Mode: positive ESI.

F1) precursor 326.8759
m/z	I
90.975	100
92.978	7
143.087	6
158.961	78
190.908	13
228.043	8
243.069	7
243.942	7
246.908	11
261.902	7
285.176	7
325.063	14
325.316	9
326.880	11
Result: Probably not a sample metabolite as such: salt cluster ion, C2H4O4Cl2F3Na3K+. This scan alone may not settle the call. Observed at 14.1 min.

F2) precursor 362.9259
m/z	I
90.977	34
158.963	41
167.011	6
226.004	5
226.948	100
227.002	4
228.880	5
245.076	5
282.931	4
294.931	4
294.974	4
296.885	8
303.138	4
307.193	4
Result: Likely inorganic or metal-containing ion. Observed at 14.2 min.

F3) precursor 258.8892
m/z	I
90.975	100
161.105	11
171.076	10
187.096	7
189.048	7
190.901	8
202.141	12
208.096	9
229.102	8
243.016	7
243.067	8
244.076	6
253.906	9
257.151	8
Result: Probably not a sample metabolite as such: salt cluster ion, CH5O4Cl2Na3K+. This scan alone may not settle the call. Observed at 14.2 min.

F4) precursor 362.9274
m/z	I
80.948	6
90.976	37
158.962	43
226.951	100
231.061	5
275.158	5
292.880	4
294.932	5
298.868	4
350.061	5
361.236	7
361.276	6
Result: Likely inorganic or metal-containing ion. This scan alone may not settle the call. Observed at 14.2 min.

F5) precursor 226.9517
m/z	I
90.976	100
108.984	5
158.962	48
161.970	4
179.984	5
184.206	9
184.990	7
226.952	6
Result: Likely inorganic or metal-containing ion. Observed at 14.2 min.

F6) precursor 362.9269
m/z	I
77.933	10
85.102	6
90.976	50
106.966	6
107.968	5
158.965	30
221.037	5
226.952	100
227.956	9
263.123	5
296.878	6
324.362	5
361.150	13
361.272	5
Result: Likely inorganic or metal-containing ion. Observed at 14.2 min.

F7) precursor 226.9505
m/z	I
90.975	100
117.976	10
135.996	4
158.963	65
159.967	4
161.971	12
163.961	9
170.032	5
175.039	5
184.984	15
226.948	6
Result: Likely inorganic or metal-containing ion. Observed at 14.2 min.

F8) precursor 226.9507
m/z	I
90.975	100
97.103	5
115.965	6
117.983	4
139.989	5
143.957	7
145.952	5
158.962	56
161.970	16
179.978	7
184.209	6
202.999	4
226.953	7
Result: Likely inorganic or metal-containing ion. This scan alone may not settle the call. Observed at 14.3 min.

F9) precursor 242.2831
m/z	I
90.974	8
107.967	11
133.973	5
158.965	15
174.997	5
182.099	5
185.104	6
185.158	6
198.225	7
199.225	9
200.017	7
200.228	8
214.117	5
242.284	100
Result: Ion formula probably C16H36N+. This scan alone may not settle the call. Observed at 14.3 min.

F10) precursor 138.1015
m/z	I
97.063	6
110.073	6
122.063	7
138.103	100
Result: Ion formula probably C7H12N3+. Observed at 14.3 min.
Peak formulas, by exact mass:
  110.073 C5H8N3+ loss of C2H4
  138.103 C7H12N3+ precursor
Ranked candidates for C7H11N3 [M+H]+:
  4-cyclopropyl-1-methylimidazol-2-amine, Cn1cc(C2CC2)nc1N, p=0.18
  3-cyclopropyl-1-methylpyrazol-5-amine, Cn1nc(C2CC2)cc1N, p=0.05
  3-cyclobutyl-4-methyl-1,2,4-triazole, Cn1cnnc1C1CCC1, p=0.03
  something else, p=0.74

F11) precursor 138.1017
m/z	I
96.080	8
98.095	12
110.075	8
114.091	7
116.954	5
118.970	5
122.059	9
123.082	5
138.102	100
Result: Ion formula probably C7H12N3+. This scan alone may not settle the call. Observed at 14.3 min.

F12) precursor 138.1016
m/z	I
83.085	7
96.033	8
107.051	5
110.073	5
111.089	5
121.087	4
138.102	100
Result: The ion is C7H12N3+. This scan alone may not settle the call. Observed at 14.3 min.

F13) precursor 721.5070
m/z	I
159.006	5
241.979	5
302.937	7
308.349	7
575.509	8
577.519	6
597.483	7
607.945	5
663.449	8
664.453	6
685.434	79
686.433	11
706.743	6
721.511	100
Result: Ion formula probably C44H70N2O4P+. Another ion of the same compound would help confirm this. Observed at 14.3 min.

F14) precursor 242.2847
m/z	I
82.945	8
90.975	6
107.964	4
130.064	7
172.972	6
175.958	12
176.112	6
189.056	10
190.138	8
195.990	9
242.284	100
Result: Ion formula probably C16H36N+. Observed at 14.4 min.

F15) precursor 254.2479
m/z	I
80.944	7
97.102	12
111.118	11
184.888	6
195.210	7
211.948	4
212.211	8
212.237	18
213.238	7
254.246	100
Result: Ion formula probably C16H32NO+. Observed at 14.4 min.

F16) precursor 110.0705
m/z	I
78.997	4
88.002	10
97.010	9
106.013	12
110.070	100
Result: Ion C5H8N3+, likely [M+H]+ of C5H7N3; structure open. Observed at 14.4 min.

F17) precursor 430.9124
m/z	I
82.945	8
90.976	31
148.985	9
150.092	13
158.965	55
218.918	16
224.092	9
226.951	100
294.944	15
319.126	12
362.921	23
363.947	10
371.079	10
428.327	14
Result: Likely inorganic or metal-containing ion. Observed at 14.4 min.

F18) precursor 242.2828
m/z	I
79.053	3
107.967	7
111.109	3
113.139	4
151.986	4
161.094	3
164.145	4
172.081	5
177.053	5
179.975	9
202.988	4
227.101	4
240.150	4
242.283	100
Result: Ion formula probably C16H36N+. This scan alone may not settle the call. Observed at 14.4 min.

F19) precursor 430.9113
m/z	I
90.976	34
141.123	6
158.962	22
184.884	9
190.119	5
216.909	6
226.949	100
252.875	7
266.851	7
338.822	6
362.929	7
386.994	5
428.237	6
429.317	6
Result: Likely inorganic or metal-containing ion. Observed at 14.4 min.

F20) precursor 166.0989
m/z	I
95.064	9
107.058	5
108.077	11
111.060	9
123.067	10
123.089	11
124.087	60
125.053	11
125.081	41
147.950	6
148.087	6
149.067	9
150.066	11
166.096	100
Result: Ion formula probably C8H12N3O+. This scan alone may not settle the call. Observed at 14.4 min.

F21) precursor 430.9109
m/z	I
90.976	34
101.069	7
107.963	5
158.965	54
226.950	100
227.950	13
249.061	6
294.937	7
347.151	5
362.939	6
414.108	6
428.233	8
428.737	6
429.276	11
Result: Likely inorganic or metal-containing ion. Observed at 14.4 min.

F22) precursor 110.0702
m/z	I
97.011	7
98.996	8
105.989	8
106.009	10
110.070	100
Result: Ion formula probably C5H8N3+. This scan alone may not settle the call. Observed at 14.4 min.

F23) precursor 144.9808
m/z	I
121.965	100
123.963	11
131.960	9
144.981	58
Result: Likely inorganic or metal-containing ion. Observed at 14.5 min.

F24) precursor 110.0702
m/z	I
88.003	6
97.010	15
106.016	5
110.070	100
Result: The ion is C5H8N3+. This scan alone may not settle the call. Observed at 14.5 min.

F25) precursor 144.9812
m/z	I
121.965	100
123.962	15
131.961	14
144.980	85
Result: Likely inorganic or metal-containing ion. Observed at 14.5 min.

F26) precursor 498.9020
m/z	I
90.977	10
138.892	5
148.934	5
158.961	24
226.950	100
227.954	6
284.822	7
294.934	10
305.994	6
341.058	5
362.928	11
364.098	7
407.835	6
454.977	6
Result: Likely inorganic or metal-containing ion. This scan alone may not settle the call. Observed at 14.5 min.

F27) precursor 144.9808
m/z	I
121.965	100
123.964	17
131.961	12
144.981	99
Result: Likely inorganic or metal-containing ion. Observed at 14.5 min.

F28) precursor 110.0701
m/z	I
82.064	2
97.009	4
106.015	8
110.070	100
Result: The ion is C5H8N3+. This scan alone may not settle the call. Observed at 14.5 min.

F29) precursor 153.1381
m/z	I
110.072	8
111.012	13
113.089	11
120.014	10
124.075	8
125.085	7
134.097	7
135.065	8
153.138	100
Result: Ion formula probably C9H17N2+. This scan alone may not settle the call. Observed at 14.5 min.

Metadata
Sample origin: Citrus sinensis
Acquired on: maXis 4G
Preparation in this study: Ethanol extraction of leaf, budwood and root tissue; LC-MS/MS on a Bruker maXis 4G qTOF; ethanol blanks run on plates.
Material: Leaf
Setting: orchard grove
Genotype: rootstock Swingle
Disease rating: 3.5
Extract: ethanol
Strain: Valencia scion
Dataset: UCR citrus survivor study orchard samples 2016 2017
